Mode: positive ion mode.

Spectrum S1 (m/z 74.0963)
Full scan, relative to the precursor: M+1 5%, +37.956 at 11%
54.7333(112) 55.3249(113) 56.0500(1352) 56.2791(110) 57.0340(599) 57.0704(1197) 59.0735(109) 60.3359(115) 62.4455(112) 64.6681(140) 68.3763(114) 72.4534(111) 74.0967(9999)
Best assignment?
Losses from the precursor: NH3 to 57.0704. Composition C4H12N+; not identified further. tR 22.3 min. Energy setting: 53.

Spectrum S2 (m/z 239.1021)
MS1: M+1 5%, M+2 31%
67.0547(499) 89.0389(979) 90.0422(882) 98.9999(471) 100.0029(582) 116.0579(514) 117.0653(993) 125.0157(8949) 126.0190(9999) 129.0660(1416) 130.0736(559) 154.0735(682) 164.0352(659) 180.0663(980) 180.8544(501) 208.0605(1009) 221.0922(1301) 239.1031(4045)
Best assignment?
Losses from the precursor: H2O to 221.0922, CH5N to 208.0605. Composition C13H17ClNO+; not identified further. What was isolated is the M+1 isotope of that ion. tR 22.3 min. Energy setting: 53.

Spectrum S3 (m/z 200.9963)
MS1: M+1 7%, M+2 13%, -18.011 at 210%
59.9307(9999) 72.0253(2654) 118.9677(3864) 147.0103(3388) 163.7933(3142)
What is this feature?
Likely inorganic or metal-containing ion. Estimated probability 0.65. tR 22.3 min. Energy setting: 53.

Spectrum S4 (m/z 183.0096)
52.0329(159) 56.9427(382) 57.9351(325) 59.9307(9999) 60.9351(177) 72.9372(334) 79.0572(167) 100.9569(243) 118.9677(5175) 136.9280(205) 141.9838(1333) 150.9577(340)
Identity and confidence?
Likely inorganic or metal-containing ion. Estimated probability 0.80. The spectrum may be mixed. tR 22.3 min. Energy setting: 53.

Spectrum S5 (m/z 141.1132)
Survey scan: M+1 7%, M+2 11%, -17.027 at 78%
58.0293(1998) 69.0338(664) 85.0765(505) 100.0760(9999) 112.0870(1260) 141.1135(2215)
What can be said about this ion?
Fragments: 112.0870 C5H10N3+, 85.0765 C4H9N2+. Tentative composition C6H13N4+. Much of the strong signal is not assigned to this ion. tR 22.3 min. Energy setting: 53.

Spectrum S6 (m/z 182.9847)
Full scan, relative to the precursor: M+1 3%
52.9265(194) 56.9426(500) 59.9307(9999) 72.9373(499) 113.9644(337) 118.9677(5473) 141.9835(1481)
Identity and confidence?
Likely inorganic or metal-containing ion. Estimated probability 0.80. tR 22.3 min. Energy setting: 53.

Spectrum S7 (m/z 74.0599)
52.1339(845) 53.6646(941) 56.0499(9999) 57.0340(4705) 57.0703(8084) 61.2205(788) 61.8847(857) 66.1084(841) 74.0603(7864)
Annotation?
Losses from the precursor: NH3 to 57.0340, H2O to 56.0499. Assigned ions: 57.0340 C3H5O+, 56.0499 C3H6N+. C3H8NO+; most likely C3H7NO as [M+H]+. No structure assigned. Estimated probability 0.89. The spectrum may be mixed. tR 22.3 min. Energy setting: 53.
Structure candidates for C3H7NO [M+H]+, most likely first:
Aminoacetone, CC(=O)CN (0.51)
none of these (0.49)

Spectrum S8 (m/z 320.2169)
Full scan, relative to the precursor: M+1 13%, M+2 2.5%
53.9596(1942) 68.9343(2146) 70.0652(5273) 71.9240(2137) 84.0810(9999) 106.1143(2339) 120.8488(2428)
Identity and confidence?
Candidate ion formulas, none certain: C14H30N3O5+ (score 0.19, explains 42%). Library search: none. tR 22.3 min. Energy setting: 53.

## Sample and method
Source: Rattus norvegicus
Acquired on: Thermo Q Exactive Orbitrap
This injection: material: serum; health: control (group housed); treatment: vehicle (saline); time: 3 weeks treatment; group: Control; chromatography: HILIC; SeQuant ZIC-HILIC (150 x 2.1mm,5um)
Title: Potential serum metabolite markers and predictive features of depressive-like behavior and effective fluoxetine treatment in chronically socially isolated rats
